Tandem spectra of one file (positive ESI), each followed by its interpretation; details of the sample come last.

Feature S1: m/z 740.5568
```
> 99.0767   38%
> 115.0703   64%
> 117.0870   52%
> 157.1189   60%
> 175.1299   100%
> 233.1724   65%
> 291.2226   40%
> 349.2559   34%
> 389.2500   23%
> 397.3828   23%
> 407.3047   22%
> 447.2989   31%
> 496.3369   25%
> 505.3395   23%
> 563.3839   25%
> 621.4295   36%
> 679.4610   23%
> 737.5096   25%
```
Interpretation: Tentative composition C42H79NO7P+. Another ion of the same compound would help confirm this. Much of the strong signal is not assigned to this ion. Elutes at 10.7 min.

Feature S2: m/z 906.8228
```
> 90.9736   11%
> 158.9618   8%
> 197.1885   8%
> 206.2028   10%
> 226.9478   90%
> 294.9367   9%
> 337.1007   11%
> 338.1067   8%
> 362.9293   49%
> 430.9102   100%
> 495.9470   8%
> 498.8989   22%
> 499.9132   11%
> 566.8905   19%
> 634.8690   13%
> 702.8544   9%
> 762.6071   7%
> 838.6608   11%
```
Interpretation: Likely salt cluster ion: C13H13O26Na14+. Elutes at 13.3 min.

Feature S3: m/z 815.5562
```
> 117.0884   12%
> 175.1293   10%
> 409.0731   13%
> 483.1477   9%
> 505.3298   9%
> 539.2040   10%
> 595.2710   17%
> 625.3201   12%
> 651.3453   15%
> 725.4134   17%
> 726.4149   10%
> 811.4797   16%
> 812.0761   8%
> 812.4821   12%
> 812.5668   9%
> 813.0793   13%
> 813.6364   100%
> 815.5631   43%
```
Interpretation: Tentative composition C46H81NaO8P+. Another ion of the same compound would help confirm this. Much of the strong signal is not assigned to this ion. Elutes at 10.0 min.

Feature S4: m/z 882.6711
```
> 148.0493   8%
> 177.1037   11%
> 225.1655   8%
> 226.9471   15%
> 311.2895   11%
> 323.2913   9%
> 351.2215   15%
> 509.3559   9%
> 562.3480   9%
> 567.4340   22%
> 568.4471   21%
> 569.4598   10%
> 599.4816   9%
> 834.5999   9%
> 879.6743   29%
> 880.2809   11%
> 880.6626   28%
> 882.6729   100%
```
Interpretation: Low-mass fragments fit 148.0493 C7H6N3O+. Elutes at 11.7 min.

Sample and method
Species: Homo sapiens
MS platform: maXis
Study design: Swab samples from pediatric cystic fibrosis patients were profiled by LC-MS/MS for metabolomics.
Method: maXis LC-MS/MS
Clinical group: pediatric cystic fibrosis
Dataset: Pediatric CF samples
